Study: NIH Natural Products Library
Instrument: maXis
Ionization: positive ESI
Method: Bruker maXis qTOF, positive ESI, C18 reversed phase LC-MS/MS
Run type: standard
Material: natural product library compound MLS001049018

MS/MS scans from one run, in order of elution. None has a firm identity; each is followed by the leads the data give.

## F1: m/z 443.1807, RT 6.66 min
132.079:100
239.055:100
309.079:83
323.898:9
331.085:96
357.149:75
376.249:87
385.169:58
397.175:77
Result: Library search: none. Ranked ion formulas (unconfirmed): C23H27N2O7+, score 0.48. Mass differences fit CH2O2 to 397.175.

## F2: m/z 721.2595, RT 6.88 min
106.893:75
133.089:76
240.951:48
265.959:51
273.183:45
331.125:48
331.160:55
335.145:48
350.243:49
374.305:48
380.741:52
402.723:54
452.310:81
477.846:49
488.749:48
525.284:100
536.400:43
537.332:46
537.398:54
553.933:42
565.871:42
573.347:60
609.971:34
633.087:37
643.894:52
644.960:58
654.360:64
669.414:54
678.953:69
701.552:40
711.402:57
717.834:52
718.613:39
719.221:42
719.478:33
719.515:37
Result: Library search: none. No confident formula.

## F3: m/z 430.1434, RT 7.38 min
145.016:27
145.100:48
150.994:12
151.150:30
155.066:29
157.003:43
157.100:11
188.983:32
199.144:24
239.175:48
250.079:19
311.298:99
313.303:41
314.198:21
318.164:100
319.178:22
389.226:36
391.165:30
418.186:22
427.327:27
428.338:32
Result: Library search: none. No confident formula. Mass differences fit C6H12O6 to 250.079. By mass alone: 151.150 C11H19+.

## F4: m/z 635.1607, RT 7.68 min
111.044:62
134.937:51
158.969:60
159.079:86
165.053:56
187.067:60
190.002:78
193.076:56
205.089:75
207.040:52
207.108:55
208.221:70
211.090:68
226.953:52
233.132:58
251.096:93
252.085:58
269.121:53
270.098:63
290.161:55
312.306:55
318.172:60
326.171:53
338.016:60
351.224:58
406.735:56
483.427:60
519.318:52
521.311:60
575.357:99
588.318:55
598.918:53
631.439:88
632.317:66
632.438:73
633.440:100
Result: Tentative composition C27H32NaO16+. This scan alone may not settle the call. Some main peaks are unassigned, so the spectrum may be mixed.

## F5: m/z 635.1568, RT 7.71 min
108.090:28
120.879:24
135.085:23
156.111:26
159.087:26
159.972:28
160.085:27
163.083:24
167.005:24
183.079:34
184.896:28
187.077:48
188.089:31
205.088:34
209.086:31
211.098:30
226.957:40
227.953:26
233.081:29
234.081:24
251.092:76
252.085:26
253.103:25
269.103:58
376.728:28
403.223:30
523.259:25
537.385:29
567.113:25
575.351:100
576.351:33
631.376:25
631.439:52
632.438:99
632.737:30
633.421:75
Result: Tentative composition C27H32NaO16+. Some main peaks are unassigned, so the spectrum may be mixed.

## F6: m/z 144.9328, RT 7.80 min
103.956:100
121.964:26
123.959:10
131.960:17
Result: Reads as inorganic or metal-containing ion.

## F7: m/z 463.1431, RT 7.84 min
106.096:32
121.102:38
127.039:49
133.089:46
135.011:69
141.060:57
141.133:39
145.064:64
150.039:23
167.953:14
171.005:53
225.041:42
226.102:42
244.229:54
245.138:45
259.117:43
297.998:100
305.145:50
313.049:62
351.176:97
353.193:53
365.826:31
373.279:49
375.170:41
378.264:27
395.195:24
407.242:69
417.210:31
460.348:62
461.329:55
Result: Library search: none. No confident formula. By mass alone: 121.102 C9H13+, 106.096 C3H12N3O+.

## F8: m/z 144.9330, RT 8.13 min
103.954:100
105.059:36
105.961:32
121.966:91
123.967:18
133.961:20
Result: Reads as inorganic or metal-containing ion. This scan alone may not settle the call.

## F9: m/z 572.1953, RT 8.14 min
119.051:5 C8H7O+
121.063:5
123.041:6
137.057:8
142.081:6
146.098:7 C10H12N+
147.115:8 C11H15+
148.126:6
157.102:8 C12H13+
159.104:9 C8H15O3+
174.088:6
174.125:24
175.112:32 C12H15O+
185.094:5 C13H13O+
193.120:9
202.123:53 C13H16NO+
203.110:11
203.126:9
220.131:30
221.120:5
230.115:18
248.126:100
249.132:13
266.138:42 C14H20NO4+
267.142:15
268.143:5
288.120:24
317.172:13 C19H25O4+
348.139:9
400.244:52
401.252:12
460.263:68
461.265:19
512.368:52
513.372:21
514.384:6
Result: Tentative composition C25H34NO14+. This scan alone may not settle the call.

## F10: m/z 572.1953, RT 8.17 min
105.069:9 C8H9+
119.048:8 C8H7O+
121.062:8
147.118:14 C11H15+
174.098:11
174.127:15 C12H16N+
175.112:43 C12H15O+
192.135:12
193.120:8
202.082:6
202.121:79
203.124:28
204.132:7
205.055:6
220.133:24 C13H18NO2+
221.124:7
230.115:23
231.119:8
248.085:7
248.127:100 C14H18NO3+
249.129:17
266.136:54
267.143:11 C11H23O7+
288.119:37
317.172:23 C19H25O4+
348.140:16
349.142:15 C22H21O4+
400.245:62
401.248:14
401.286:7
402.242:8
460.265:56
461.266:31
462.270:7
512.368:78
513.372:9
Result: Tentative composition C25H34NO14+. This scan alone may not settle the call.

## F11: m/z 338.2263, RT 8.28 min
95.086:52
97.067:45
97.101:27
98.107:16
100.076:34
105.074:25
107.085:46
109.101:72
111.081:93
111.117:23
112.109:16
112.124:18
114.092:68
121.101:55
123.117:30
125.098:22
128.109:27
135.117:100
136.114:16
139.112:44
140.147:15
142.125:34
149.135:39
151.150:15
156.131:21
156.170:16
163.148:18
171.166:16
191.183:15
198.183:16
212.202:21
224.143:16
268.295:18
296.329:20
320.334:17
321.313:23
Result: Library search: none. Ranked ion formulas (unconfirmed): C18H32N3OS+, score 0.18. By mass alone: 151.150 C11H19+, 149.135 C11H17+, 142.125 C8H16NO+, 136.114 C9H14N+, 111.117 C8H15+, 97.101 C7H13+.

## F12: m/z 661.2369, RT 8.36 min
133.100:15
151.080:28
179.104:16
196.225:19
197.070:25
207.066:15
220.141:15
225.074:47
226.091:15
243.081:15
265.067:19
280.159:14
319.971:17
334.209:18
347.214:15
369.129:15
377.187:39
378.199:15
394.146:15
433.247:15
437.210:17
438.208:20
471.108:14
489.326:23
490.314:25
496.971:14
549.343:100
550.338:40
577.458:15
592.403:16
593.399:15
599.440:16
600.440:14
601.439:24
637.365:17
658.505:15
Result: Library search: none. No confident formula.

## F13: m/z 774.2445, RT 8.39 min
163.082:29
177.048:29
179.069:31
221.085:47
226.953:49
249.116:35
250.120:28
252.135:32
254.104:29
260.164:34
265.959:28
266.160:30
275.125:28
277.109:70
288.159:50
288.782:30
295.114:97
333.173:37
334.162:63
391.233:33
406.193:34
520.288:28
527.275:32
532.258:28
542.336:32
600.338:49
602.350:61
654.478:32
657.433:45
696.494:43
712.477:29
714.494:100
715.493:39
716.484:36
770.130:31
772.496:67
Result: Tentative composition C33H44NO20+.

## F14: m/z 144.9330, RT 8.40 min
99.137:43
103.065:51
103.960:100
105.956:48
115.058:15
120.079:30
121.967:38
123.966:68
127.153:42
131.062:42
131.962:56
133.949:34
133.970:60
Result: Reads as inorganic or metal-containing ion.

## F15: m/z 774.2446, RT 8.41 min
105.053:32
158.962:47
160.077:35 C10H10NO+
179.104:34
187.064:32
205.083:35
213.106:34
228.963:32
230.151:38
231.106:41
249.108:37
254.159:55 C10H24NO6+
260.165:53 C16H22NO2+
262.177:32
288.159:60 C17H22NO3+
295.121:84
305.176:35 C18H25O4+
306.171:100 C17H24NO4+
310.175:31
316.194:35 C19H26NO3+
334.160:80 C25H20N+
335.168:38
367.201:32
407.233:32
429.903:32
465.214:32
542.377:33
544.284:40
602.348:41
636.486:51
662.385:39
696.496:34
712.477:59
714.496:38
715.492:76
772.493:84
Result: Tentative composition C33H44NO20+.

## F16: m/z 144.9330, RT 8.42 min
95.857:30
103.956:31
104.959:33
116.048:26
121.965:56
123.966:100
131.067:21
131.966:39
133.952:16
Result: Reads as inorganic or metal-containing ion. This scan alone may not settle the call.
